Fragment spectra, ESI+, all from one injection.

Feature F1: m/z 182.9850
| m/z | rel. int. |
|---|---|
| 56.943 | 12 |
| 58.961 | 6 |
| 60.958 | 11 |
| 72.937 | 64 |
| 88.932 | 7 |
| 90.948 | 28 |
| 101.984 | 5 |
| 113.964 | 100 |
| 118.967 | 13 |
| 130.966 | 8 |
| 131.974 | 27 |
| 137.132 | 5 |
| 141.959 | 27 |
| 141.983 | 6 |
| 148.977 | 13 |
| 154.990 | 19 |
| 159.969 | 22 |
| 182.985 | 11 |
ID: Reads as inorganic or metal-containing ion. Retention time: 4.5 min.

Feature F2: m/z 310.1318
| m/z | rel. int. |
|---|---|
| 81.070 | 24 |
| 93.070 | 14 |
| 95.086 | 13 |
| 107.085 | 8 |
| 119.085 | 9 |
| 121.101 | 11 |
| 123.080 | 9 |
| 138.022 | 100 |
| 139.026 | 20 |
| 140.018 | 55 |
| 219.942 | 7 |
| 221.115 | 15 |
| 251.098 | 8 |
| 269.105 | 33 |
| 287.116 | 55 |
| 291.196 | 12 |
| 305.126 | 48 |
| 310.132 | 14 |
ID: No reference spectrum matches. Formula: undetermined. Fragments with one fitting formula: 121.101 C9H13+, 119.085 C9H11+, 107.085 C8H11+, 95.086 C7H11+, 93.070 C7H9+, 81.070 C6H9+. Retention time: 4.5 min.

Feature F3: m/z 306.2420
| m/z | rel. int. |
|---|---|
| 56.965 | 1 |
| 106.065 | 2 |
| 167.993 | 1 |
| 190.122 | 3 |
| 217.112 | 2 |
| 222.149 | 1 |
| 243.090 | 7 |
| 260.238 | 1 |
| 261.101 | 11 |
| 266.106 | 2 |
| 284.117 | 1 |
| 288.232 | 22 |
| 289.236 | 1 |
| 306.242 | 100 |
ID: Ion formula probably C19H32NO2+. Retention time: 4.6 min.
Peaks: 106.065 C7H8N+; 190.122 C12H16NO+; 288.232 C19H30NO+; 306.242 precursor

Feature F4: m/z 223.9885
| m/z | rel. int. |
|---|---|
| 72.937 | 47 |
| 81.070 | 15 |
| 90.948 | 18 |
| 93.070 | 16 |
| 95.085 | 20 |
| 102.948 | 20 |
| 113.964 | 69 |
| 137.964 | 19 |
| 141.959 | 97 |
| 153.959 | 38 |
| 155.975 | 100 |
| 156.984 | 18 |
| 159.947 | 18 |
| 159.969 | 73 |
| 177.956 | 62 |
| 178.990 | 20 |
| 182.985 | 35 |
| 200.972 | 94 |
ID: Reads as inorganic or metal-containing ion. Retention time: 4.6 min.

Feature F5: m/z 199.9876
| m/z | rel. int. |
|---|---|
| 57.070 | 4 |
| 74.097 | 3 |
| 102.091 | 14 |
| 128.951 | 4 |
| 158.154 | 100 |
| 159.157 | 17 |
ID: Reads as inorganic or metal-containing ion. Retention time: 4.6 min.

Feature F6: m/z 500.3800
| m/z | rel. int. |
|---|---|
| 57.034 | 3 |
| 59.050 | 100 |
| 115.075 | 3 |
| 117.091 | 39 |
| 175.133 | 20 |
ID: Likely PPG (8), CC(O)COC(C)COC(C)COC(C)COC(C)COC(C)COC(C)COC(C)CO (C24H50O9, [M+NH4]+). Class: Organooxygen compounds. Retention time: 4.6 min.
Peaks: 59.050 C3H7O+; 117.091 C6H13O2+; 175.133 C9H19O3+
Ranked candidates for C24H50O9 [M+NH4]+: 72% PPG (8), CC(O)COC(C)COC(C)COC(C)COC(C)COC(C)COC(C)COC(C)CO; 6% CC(O)COC(C)COC(C)COC(C)COCC(C)OCC(C)OCC(C)OCC(C)O; 22% other

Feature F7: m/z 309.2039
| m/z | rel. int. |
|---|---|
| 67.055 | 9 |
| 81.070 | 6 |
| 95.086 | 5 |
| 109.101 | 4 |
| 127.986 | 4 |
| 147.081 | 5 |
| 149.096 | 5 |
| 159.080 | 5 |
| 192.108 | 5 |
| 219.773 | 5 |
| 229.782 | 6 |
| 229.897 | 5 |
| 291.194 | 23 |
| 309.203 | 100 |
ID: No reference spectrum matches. Formula candidates: C16H30NaO4+ 0.18. Losses from the precursor: H2O to 291.194. Fragments with one fitting formula: 109.101 C8H13+, 95.086 C7H11+, 81.070 C6H9+, 67.055 C5H7+. Retention time: 4.6 min.

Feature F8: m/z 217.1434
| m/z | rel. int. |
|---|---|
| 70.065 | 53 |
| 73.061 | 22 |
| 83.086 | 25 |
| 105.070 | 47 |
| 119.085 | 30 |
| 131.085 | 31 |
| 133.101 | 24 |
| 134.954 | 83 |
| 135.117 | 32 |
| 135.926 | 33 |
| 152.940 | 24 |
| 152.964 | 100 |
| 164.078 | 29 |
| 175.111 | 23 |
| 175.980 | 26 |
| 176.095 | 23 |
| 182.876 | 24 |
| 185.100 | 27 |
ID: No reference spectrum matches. Formula: undetermined. Fragments with one fitting formula: 83.086 C6H11+, 70.065 C4H8N+. Possible markers: 70.065 (proline immonium). Retention time: 4.6 min.

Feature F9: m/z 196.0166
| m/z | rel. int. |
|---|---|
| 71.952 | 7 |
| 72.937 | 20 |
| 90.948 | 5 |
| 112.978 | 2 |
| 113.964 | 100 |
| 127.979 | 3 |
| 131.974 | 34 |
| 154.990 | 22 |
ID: Reads as inorganic or metal-containing ion. Retention time: 4.6 min.

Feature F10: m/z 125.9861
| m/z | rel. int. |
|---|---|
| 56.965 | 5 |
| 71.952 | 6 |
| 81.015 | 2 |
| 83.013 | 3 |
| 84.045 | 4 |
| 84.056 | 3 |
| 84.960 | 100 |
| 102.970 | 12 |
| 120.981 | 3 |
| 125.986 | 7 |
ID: Reads as calcium adduct ion (CaC3H4NO2+). Retention time: 4.6 min.

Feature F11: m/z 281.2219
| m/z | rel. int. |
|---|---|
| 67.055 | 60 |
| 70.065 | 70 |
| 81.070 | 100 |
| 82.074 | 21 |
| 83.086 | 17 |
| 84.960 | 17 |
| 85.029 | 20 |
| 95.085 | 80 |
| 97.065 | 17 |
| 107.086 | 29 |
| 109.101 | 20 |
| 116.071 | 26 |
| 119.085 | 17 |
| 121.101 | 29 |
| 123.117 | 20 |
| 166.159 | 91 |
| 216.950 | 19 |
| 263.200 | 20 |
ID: C16H29N2O2+; most likely C16H28N2O2 as [M+H]+. No structure assigned. Retention time: 4.6 min.
Peaks: 67.055 C5H7+; 70.065 C4H8N+; 81.070 C6H9+; 83.086 C6H11+; 85.029 C4H5O2+; 95.085 C7H11+; 97.065 C6H9O+; 107.086 C8H11+; 109.101 C8H13+; 116.071 C5H10NO2+; 119.085 C9H11+; 121.101 C9H13+; 123.117 C9H15+; 166.159 C11H20N+

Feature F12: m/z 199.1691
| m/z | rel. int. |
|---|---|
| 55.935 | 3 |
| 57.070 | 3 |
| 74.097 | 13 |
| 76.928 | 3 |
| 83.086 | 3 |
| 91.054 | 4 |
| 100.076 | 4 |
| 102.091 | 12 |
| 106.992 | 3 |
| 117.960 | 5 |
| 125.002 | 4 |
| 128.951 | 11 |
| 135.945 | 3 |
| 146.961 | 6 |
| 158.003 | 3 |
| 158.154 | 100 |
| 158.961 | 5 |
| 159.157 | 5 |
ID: C12H23O2+; most likely C12H22O2 as [M+H]+. No structure assigned. Some main peaks are unassigned, so the spectrum may be mixed. Retention time: 4.7 min.

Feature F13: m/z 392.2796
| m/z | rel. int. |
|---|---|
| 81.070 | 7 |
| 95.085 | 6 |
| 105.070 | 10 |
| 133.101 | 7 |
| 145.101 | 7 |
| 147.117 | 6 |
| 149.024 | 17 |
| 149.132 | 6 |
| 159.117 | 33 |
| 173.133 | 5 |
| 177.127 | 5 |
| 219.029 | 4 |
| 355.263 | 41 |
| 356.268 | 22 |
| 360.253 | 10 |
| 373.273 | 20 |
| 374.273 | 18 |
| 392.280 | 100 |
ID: Ion formula probably C23H38NO4+. Class: Steroids and steroid derivatives. Retention time: 4.7 min.
Peaks: 81.070 C6H9+; 95.085 C7H11+; 105.070 C8H9+; 133.101 C10H13+; 145.101 C11H13+; 147.117 C11H15+; 149.024 C8H5O3+; 149.132 C11H17+; 159.117 C12H15+; 173.133 C13H17+; 177.127 C12H17O+; 360.253 C22H34NO3+; 392.280 precursor
Ranked candidates for C23H34O4 [M+NH4]+: 23% 21-acetoxypregnenolone, CC(=O)OCC(=O)C1CCC2C3CC=C4CC(O)CCC4(C)C3CCC12C; 4% CC(=O)OC1CC(O)CC2=CCC3C4CCC(C(C)=O)C4(C)CCC3C21C; 73% other

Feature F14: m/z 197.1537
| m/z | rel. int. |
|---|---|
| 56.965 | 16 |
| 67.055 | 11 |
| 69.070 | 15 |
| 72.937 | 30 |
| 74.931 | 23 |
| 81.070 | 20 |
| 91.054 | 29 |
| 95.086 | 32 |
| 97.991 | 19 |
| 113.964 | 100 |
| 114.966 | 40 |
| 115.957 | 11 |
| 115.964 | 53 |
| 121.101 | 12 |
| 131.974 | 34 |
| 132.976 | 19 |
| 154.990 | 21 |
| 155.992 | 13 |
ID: Ion formula probably C12H21O2+. Some main peaks are unassigned, so the spectrum may be mixed. Retention time: 4.7 min.

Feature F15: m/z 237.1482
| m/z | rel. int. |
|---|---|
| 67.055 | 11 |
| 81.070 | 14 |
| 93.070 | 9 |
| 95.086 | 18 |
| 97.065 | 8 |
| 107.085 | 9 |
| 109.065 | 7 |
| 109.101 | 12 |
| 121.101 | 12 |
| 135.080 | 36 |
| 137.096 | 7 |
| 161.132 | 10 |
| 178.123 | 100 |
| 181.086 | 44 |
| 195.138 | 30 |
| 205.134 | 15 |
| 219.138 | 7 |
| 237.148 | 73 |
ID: The ion is C14H21O3+. Retention time: 4.7 min.
Peaks: 67.055 C5H7+; 81.070 C6H9+; 93.070 C7H9+; 95.086 C7H11+; 97.065 C6H9O+; 107.085 C8H11+; 109.065 C7H9O+; 109.101 C8H13+; 121.101 C9H13+; 135.080 C9H11O+; 137.096 C9H13O+; 161.132 C12H17+; 181.086 C10H13O3+; 195.138 C12H19O2+; 219.138 C14H19O2+; 237.148 precursor

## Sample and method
Organism or sample type: Mus musculus
Acquired on: Q Exactive
Material: serum
Method: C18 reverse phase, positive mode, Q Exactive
Strain: C57BL/6N
Extract: methanol-water (4:1)
Health: healthy
Treatment: control (no sleep deprivation)
Title: ONR Primary - plasma
Accession: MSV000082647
